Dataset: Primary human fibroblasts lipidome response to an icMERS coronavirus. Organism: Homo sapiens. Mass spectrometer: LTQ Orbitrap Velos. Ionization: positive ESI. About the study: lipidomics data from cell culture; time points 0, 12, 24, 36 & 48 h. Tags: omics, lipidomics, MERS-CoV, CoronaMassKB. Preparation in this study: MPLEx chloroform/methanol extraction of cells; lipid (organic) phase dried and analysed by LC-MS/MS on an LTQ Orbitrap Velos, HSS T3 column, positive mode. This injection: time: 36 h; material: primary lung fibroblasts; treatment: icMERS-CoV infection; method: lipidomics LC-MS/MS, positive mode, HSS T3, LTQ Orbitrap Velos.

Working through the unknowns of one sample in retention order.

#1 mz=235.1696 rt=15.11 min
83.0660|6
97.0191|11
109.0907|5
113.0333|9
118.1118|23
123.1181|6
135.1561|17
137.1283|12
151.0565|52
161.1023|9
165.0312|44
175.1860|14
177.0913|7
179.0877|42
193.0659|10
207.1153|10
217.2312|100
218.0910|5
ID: Composition C15H23O2+; not identified further. This scan alone may not settle the call. Some main peaks are unassigned, so the spectrum may be mixed.

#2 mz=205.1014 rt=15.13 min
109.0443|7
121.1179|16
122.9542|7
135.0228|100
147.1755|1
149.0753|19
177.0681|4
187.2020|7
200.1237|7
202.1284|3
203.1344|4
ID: Formula candidates: C16H13+ (28% of fragment height). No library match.

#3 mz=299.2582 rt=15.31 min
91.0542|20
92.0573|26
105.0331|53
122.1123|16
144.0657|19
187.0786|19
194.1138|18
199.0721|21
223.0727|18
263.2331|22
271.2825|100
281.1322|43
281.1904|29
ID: Ion formula probably C18H35O3+. This ion alone may not settle the call.

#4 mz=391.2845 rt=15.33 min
102.0913|5
105.0239|2
109.1011|2
109.9524|3
116.1061|4
128.9544|3
149.0234|100 C8H5O3+
149.0605|4 C9H9O2+
151.8936|2
193.1027|4
270.3373|2
274.0596|2
289.1800|3
306.1814|4
307.1849|11
310.3535|2
ID: [M+H]+ of C24H38O4; a weak lead is Diisooctyl phthalate, CC(C)CCCCCOC(=O)c1ccccc1C(=O)OCCCCCC(C)C or something close to it. Likely class: Benzene and substituted derivatives.
Ranked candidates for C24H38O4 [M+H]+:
0.09 Dioctyl Phthalate, CCCCCCCCOC(=O)c1ccccc1C(=O)OCCCCCCCC
0.07 Di-n-2-propylpentylphthalate, CCCC(CCC)COC(=O)c1ccccc1C(=O)OCC(CCC)CCC
0.07 Diisooctyl phthalate, CC(C)CCCCCOC(=O)c1ccccc1C(=O)OCCCCCC(C)C
0.77 other

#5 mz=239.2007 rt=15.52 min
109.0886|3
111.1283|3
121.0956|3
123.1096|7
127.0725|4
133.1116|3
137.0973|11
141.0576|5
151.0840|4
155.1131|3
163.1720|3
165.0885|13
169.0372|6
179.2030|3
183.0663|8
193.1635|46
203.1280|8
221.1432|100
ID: Composition C15H27O2+; not identified further. This scan alone may not settle the call. Some main peaks are unassigned, so the spectrum may be mixed.

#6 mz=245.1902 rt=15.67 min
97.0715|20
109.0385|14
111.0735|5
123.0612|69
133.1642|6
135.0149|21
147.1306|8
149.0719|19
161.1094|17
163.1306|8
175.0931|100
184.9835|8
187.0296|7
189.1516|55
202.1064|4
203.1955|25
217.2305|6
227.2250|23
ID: Composition C17H25O+; not identified further. This scan alone may not settle the call. Some main peaks are unassigned, so the spectrum may be mixed.

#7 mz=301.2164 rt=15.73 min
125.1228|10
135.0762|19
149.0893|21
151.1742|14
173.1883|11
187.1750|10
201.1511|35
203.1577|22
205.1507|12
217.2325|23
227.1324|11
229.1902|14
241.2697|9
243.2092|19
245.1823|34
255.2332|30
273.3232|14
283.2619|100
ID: Composition C20H29O2+; not identified further. This scan alone may not settle the call. Some main peaks are unassigned, so the spectrum may be mixed.

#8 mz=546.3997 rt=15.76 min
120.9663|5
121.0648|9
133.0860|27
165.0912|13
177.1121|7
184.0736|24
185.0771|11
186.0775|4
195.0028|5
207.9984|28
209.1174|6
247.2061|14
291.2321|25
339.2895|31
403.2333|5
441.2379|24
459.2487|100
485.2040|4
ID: Composition C29H56NO8+; not identified further.

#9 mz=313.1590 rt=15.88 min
91.0540|82 C7H7+
105.0334|21 C7H5O+
107.0490|21 C7H7O+
115.0544|4 C9H7+
117.0698|100 C9H9+
121.0646|5 C8H9O+
149.0598|67
167.0855|4
191.1069|5
193.1014|15 C15H13+
217.1014|20 C17H13+
235.1119|13 C17H15O+
255.8900|8
257.1317|6 C20H17+
270.2787|13
271.1677|5
284.2946|6
295.1483|9 C23H19+
ID: Ion formula probably C23H21O+. This spectrum alone may not be enough to confirm it.
Ranked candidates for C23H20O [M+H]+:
0.10 1,3,5-triphenylpent-4-en-1-one, O=C(CC(C=Cc1ccccc1)c1ccccc1)c1ccccc1
0.90 other

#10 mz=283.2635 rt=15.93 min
95.0853|24 C7H11+
97.1009|17 C7H13+
107.0851|7 C8H11+
109.1012|35 C8H13+
111.1168|8 C8H15+
114.9615|6
121.1016|14 C9H13+
123.1169|28 C9H15+
135.1172|12 C10H15+
137.1324|20 C10H17+
149.1326|14 C11H17+
151.1479|14 C11H19+
163.1486|10
177.1641|9
191.1788|7
227.0834|100
267.0163|16
283.2623|31 C18H35O2+ precursor
ID: C18H35O2+; most likely C18H34O2 as [M+H]+. No structure assigned.

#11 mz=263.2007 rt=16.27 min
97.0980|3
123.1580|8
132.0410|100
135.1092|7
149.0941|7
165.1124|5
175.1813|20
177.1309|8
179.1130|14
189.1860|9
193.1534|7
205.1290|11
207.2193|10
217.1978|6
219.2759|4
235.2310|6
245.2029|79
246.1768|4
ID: Composition C17H27O2+; not identified further. This scan alone may not settle the call. Some main peaks are unassigned, so the spectrum may be mixed.

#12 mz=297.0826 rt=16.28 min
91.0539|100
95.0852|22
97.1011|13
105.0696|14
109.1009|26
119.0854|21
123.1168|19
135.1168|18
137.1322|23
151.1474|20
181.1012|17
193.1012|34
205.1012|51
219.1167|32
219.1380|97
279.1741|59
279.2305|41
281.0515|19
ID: Fragments with one fitting formula: 119.0854 C9H11+, 105.0696 C8H9+, 95.0852 C7H11+, 91.0539 C7H7+. No formula scored well. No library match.

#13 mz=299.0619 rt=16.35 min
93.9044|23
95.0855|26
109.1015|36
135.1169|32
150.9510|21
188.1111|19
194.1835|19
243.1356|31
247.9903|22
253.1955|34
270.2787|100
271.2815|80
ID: Fragments with one fitting formula: 95.0855 C7H11+. No formula scored well. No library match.

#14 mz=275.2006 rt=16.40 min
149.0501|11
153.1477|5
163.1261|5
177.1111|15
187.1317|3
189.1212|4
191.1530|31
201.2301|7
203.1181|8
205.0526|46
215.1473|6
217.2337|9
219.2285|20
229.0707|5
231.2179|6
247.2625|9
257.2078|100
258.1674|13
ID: Composition C18H27O2+; not identified further. This scan alone may not settle the call. Some main peaks are unassigned, so the spectrum may be mixed.

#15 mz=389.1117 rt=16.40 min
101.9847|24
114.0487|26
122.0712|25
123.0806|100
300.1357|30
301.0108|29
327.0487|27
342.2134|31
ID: Fragments with one fitting formula: 123.0806 C8H11O+, 122.0712 C6H8N3+. No formula scored well. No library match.

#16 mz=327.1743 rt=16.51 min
91.0540|16 C7H7+
98.9841|60
105.0333|44 C7H5O+
105.0697|39 C8H9+
129.0701|19 C10H9+
154.1226|8
155.1177|9
169.1335|50
174.9919|14
205.1010|14 C16H13+
207.1168|100 C16H15+
214.1817|7
225.1464|15
231.1167|15 C18H15+
248.0777|9
249.1273|8 C18H17O+
267.1932|17
284.2942|22
ID: Ion formula probably C24H23O+.
Ranked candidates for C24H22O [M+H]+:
0.07 O=C(CC(CC=Cc1ccccc1)c1ccccc1)c1ccccc1 (in silico)
0.06 1,3,4-triphenylhex-5-en-1-one, C=CC(c1ccccc1)C(CC(=O)c1ccccc1)c1ccccc1
0.03 CC(=CC(CC(=O)c1ccccc1)c1ccccc1)c1ccccc1 (in silico)
0.84 other

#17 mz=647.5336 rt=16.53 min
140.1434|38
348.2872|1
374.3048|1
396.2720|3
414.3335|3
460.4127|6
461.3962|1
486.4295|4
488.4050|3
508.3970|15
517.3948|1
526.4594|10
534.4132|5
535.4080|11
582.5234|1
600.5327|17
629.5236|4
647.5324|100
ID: Reads as inorganic or metal-containing ion. This scan alone may not settle the call.

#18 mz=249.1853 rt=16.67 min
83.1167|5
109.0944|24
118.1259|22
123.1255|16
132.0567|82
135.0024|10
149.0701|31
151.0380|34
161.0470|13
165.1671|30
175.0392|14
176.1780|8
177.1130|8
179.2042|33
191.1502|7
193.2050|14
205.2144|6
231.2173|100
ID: Composition C16H25O2+; not identified further. This scan alone may not settle the call. Some main peaks are unassigned, so the spectrum may be mixed.

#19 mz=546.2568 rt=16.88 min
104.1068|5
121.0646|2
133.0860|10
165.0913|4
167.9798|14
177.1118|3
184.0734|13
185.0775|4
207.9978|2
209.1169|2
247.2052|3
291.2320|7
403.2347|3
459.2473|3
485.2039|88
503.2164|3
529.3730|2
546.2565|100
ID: Fragments with one fitting formula: 133.0860 C6H13O3+, 104.1068 C5H14NO+. No formula scored well. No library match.

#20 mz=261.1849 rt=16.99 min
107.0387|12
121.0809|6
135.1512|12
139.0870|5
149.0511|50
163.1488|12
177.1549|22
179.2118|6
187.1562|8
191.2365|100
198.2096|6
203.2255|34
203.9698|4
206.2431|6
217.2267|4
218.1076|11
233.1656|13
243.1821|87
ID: Composition C17H25O2+; not identified further. This scan alone may not settle the call. Some main peaks are unassigned, so the spectrum may be mixed.

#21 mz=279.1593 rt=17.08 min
95.0852|30 C7H11+
97.1009|11 C7H13+
109.1007|25 C8H13+
119.0859|9 C9H11+
121.1014|18 C9H13+
123.0806|12 C8H11O+
123.1169|16 C9H15+
128.1148|12
139.0745|10 C8H11O2+
149.0233|100 C8H5O3+
151.1116|15 C10H15O+
153.0908|18 C9H13O2+
163.1473|16 C12H19+
167.9950|9
173.1315|12 C13H17+
223.1681|14
237.2244|9
261.2221|45
ID: C16H23O4+; most likely C16H22O4 as [M+H]+. No structure assigned.

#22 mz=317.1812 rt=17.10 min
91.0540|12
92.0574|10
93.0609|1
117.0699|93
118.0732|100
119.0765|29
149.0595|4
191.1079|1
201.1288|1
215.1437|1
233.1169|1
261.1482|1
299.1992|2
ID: Fragments with one fitting formula: 117.0699 C9H9+, 91.0540 C7H7+. No formula scored well. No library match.

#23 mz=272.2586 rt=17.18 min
95.0854|9 C7H11+
97.1009|3
105.9560|2
109.1012|7 C8H13+
111.1166|4 C8H15+
123.1171|6 C9H15+
124.1192|2
135.0806|2
136.0837|2
137.1328|2
211.2061|11 C14H27O+
231.9227|3
244.2636|10 C15H34NO+
254.2481|26 C16H32NO+
255.1917|1
255.2322|79 C16H31O2+
262.7881|1
272.2588|100 C16H34NO2+ precursor
ID: C16H34NO2+; most likely C16H33NO2 as [M+H]+. No structure assigned.
Ranked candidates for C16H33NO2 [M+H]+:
0.17 Myristoyl Ethanolamide, CCCCCCCCCCCCCC(=O)NCCO
0.83 other

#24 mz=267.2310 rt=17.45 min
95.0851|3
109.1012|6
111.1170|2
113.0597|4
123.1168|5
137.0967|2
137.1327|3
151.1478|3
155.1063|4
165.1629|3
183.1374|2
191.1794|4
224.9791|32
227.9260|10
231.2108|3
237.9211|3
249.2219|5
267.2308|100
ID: Fragments with one fitting formula: 151.1478 C11H19+, 137.1327 C10H17+, 137.0967 C9H13O+, 123.1168 C9H15+, 113.0597 C6H9O2+, 111.1170 C8H15+, 109.1012 C8H13+, 95.0851 C7H11+. No formula scored well. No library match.

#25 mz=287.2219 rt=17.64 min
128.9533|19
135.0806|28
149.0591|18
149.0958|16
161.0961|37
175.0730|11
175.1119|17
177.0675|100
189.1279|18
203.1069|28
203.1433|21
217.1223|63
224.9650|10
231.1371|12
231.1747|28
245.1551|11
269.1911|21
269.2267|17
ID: Ion formula probably C16H31O4+. This scan alone may not settle the call.
